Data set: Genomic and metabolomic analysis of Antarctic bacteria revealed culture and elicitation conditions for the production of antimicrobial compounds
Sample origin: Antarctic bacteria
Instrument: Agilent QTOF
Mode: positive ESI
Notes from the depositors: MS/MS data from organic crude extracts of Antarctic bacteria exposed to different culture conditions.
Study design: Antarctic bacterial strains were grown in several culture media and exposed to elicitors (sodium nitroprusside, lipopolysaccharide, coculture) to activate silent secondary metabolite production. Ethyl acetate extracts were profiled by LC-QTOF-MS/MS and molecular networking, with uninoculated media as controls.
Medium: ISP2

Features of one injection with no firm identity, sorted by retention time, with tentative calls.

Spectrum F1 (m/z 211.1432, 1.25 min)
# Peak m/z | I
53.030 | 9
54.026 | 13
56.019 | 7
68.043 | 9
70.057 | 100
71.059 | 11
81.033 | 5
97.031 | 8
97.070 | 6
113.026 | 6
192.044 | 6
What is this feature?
Tentative composition C11H19N2O2+. This scan alone may not settle the call. Much of the strong signal is not assigned to this ion.

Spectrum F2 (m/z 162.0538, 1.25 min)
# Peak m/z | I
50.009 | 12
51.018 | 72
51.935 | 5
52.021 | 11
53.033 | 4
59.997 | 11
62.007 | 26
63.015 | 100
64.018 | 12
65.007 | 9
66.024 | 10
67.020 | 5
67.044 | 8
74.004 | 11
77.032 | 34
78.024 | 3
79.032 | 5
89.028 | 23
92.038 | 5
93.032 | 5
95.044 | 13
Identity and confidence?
The ion is C9H8NO2+. This scan alone may not settle the call. Much of the strong signal is not assigned to this ion.

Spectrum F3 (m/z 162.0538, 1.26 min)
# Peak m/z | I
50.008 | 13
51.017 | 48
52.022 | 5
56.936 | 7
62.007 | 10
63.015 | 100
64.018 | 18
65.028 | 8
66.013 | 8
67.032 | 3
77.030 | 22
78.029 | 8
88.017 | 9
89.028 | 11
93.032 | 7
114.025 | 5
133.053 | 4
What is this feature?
The ion is C9H8NO2+. This scan alone may not settle the call. Much of the strong signal is not assigned to this ion.

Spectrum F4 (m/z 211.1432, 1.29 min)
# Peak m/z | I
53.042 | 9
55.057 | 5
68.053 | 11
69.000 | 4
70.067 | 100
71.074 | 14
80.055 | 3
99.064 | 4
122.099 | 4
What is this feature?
The ion is C11H19N2O2+. This scan alone may not settle the call. Much of the strong signal is not assigned to this ion.

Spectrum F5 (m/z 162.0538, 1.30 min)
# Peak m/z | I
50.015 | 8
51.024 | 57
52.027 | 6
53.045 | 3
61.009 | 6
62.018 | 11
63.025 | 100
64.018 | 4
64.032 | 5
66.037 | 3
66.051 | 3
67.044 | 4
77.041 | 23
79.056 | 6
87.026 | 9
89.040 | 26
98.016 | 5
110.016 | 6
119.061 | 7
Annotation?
The ion is C9H8NO2+. Another ion of the same compound would help confirm this. Much of the strong signal is not assigned to this ion.

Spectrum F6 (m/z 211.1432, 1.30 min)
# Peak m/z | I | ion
51.022 | 48 | C4H3+
52.013 | 11 | 
52.028 | 25 | 
54.034 | 4 | 
62.015 | 14 | 
68.051 | 4 | 
68.995 | 25 | 
70.065 | 100 | C4H8N+
72.044 | 11 | C3H6NO+
72.070 | 21 | 
91.052 | 20 | 
94.025 | 19 | 
97.036 | 5 | 
98.040 | 7 | 
98.059 | 10 | C5H8NO+
109.078 | 8 | 
140.044 | 11 | 
152.028 | 9 | 
165.068 | 19 | 
Annotation?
Likely formula C11H18N2O2 ([M+H]+, ion C11H19N2O2+).
Candidates for C11H18N2O2 [M+H]+, with the chance of each: 0.19 Cyclo(proline-leucine), CC(C)CC1NC(=O)C2CCCN2C1=O | 0.81 not listed

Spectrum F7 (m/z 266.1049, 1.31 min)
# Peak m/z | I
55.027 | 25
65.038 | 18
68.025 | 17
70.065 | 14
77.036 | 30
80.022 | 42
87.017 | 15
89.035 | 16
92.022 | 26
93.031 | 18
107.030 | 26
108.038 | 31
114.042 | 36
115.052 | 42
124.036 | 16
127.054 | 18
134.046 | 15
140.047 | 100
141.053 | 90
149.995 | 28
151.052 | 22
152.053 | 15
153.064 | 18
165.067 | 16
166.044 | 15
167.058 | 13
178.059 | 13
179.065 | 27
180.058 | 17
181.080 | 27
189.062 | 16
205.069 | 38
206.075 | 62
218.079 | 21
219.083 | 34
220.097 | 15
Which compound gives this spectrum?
Small ions: 127.054 C10H7+, 70.065 C4H8N+. No formula scored well. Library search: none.

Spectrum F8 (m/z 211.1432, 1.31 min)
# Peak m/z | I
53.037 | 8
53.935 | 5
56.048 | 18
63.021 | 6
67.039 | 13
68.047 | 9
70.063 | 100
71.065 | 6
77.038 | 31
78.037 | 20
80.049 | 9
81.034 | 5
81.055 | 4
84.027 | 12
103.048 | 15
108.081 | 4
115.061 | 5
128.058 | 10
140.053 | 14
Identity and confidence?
Likely formula C11H18N2O2 ([M+H]+, ion C11H19N2O2+). Much of the strong signal is not assigned to this ion.

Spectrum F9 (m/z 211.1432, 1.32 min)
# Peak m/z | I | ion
51.021 | 16 | C4H3+
54.033 | 56 | C3H4N+
62.018 | 11 | 
65.038 | 83 | C5H5+
68.047 | 36 | 
70.063 | 100 | C4H8N+
70.087 | 4 | 
71.067 | 17 | 
74.014 | 14 | 
81.045 | 34 | C4H5N2+
91.058 | 14 | 
101.033 | 37 | C3H5N2O2+
102.046 | 11 | 
104.052 | 9 | 
113.040 | 17 | C9H5+
115.053 | 59 | C9H7+
116.056 | 10 | 
125.035 | 28 | C5H5N2O2+
126.041 | 30 | 
128.069 | 22 | C6H10NO2+
141.057 | 13 | 
154.077 | 17 | 
Annotation?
Tentative composition C11H19N2O2+.
Candidates for C11H18N2O2 [M+H]+, with the chance of each: 0.13 Cyclo(proline-leucine), CC(C)CC1NC(=O)C2CCCN2C1=O | 0.87 not listed

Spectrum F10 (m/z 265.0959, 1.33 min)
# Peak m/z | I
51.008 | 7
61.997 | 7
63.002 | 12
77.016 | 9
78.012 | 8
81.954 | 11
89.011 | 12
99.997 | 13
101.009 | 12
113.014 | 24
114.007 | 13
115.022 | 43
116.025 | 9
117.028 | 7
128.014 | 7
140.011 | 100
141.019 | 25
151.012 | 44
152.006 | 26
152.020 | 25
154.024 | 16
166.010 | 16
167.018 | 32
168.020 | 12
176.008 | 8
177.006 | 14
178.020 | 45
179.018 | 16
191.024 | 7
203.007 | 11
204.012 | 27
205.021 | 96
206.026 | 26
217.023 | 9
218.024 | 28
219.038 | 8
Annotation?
Tentative composition C16H13N2O2+. This scan alone may not settle the call. Much of the strong signal is not assigned to this ion.

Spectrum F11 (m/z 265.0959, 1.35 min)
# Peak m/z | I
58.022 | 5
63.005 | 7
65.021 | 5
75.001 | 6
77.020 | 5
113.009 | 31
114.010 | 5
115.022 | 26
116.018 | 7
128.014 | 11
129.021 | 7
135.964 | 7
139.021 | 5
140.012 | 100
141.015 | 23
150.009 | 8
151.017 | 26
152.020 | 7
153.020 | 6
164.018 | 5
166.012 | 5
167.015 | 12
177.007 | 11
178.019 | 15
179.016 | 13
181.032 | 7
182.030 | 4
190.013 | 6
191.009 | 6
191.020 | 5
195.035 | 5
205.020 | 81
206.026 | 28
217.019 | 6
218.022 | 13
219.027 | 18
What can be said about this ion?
Tentative composition C16H13N2O2+. This scan alone may not settle the call. Much of the strong signal is not assigned to this ion.

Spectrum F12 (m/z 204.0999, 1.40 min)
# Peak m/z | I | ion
50.017 | 14 | 
51.022 | 14 | C4H3+
52.018 | 9 | C3H2N+
52.030 | 12 | 
63.021 | 18 | C5H3+
63.944 | 6 | 
64.024 | 10 | 
65.036 | 31 | 
74.011 | 9 | 
76.027 | 6 | 
77.038 | 100 | C6H5+
78.045 | 11 | 
87.022 | 6 | 
89.040 | 37 | 
90.047 | 12 | 
91.051 | 7 | 
92.055 | 6 | 
101.043 | 11 | 
102.046 | 19 | 
103.052 | 15 | C8H7+
104.051 | 11 | 
113.043 | 10 | 
115.051 | 56 | 
116.052 | 8 | 
117.055 | 30 | 
123.021 | 7 | 
126.041 | 10 | 
127.051 | 23 | 
128.053 | 13 | 
130.065 | 11 | C9H8N+
139.053 | 6 | C11H7+
140.051 | 16 | 
142.062 | 21 | 
143.072 | 5 | 
144.067 | 8 | 
167.073 | 6 | 
Annotation?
Tentative composition C12H14NO2+.

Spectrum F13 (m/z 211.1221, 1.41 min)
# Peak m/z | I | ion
51.022 | 9 | C4H3+
61.006 | 6 | 
63.021 | 15 | C5H3+
65.036 | 8 | 
66.091 | 4 | 
70.064 | 15 | C4H8N+
76.024 | 7 | 
77.038 | 21 | C6H5+
78.048 | 14 | 
79.049 | 17 | 
88.029 | 11 | 
89.039 | 16 | C7H5+
91.048 | 10 | 
101.038 | 20 | C8H5+
102.041 | 9 | 
107.062 | 8 | C6H7N2+
113.033 | 6 | 
114.043 | 31 | 
115.009 | 4 | 
115.053 | 46 | C9H7+
116.046 | 13 | 
127.053 | 99 | C10H7+
128.026 | 6 | 
128.054 | 51 | 
129.052 | 27 | 
139.052 | 12 | 
140.052 | 34 | 
152.045 | 29 | 
153.059 | 22 | 
154.064 | 100 | C11H8N+
155.067 | 18 | 
168.075 | 4 | 
179.059 | 16 | 
185.034 | 5 | 
What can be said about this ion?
Likely formula C14H14N2 ([M+H]+, ion C14H15N2+). This scan alone may not settle the call.

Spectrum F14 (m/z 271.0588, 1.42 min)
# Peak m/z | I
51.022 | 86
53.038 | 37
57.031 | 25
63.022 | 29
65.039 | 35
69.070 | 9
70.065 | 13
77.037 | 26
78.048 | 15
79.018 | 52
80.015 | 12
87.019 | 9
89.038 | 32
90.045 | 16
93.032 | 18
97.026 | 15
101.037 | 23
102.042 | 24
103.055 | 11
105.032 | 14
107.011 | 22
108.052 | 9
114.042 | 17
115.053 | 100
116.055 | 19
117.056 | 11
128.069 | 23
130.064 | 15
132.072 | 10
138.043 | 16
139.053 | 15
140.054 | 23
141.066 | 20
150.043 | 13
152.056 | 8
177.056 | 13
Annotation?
Small ions: 79.018 C5H3O+, 70.065 C4H8N+, 69.070 C5H9+, 65.039 C5H5+. No formula scored well. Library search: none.

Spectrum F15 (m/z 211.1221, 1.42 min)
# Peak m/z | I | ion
50.014 | 5 | 
51.022 | 12 | C4H3+
52.017 | 12 | C3H2N+
52.029 | 8 | 
55.017 | 8 | 
62.015 | 6 | 
63.021 | 12 | 
65.038 | 13 | C5H5+
70.067 | 11 | 
77.039 | 6 | C6H5+
78.040 | 23 | 
79.044 | 4 | 
88.027 | 7 | 
94.063 | 7 | 
100.032 | 8 | 
101.036 | 10 | 
102.046 | 6 | 
113.034 | 7 | 
114.045 | 11 | 
115.054 | 18 | C9H7+
126.046 | 7 | 
127.053 | 100 | C10H7+
128.055 | 45 | 
129.053 | 8 | 
130.061 | 9 | 
139.049 | 15 | 
140.049 | 31 | C10H6N+
141.057 | 12 | 
152.051 | 4 | 
153.062 | 17 | 
154.063 | 48 | 
155.061 | 15 | C10H7N2+
168.070 | 6 | 
180.060 | 9 | 
181.083 | 4 | 
193.067 | 6 | 
What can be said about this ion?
Tentative composition C14H15N2+. This scan alone may not settle the call.

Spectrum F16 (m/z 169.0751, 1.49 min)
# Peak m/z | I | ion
51.020 | 19 | 
52.017 | 6 | C3H2N+
62.014 | 16 | 
63.022 | 100 | C5H3+
64.023 | 7 | 
65.037 | 31 | C5H5+
66.041 | 7 | 
74.015 | 8 | 
75.023 | 9 | 
76.027 | 15 | 
87.022 | 20 | 
88.029 | 17 | 
89.038 | 63 | C7H5+
90.044 | 5 | 
100.027 | 3 | 
101.034 | 4 | 
113.039 | 17 | C9H5+
114.044 | 21 | 
115.052 | 34 | C9H7+
128.054 | 3 | 
140.046 | 7 | 
141.045 | 3 | 
167.059 | 4 | 
Which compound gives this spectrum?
[M+H]+ of C11H8N2; best candidate, uncertain: Norharman, c1ccc2c(c1)[nH]c1cnccc12.
Candidates for C11H8N2 [M+H]+, with the chance of each: 0.53 Norharman, c1ccc2c(c1)[nH]c1cnccc12 | 0.04 C1=Cc2c[nH]c3cccc(c23)C=N1 | 0.43 not listed
